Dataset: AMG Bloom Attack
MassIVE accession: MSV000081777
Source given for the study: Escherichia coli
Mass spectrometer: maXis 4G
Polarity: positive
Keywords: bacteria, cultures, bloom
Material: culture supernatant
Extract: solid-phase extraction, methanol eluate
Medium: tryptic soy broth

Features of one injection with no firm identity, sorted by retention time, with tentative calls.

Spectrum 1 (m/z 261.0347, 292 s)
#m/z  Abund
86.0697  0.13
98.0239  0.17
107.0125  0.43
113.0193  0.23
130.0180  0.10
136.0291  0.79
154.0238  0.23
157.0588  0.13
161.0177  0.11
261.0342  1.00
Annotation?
By mass alone: 98.0239 C4H4NO2+, 86.0697 C3H8N3+. No formula scored well. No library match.

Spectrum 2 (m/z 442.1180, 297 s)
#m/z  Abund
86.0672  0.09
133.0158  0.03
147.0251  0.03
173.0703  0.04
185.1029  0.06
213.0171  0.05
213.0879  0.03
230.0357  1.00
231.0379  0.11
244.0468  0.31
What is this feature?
No formula scored well. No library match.

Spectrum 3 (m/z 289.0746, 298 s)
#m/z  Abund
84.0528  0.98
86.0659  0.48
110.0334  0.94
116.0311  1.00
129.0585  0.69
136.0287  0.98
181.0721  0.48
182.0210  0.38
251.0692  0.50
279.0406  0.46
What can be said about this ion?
By mass alone: 110.0334 C4H4N3O+. No formula scored well. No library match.
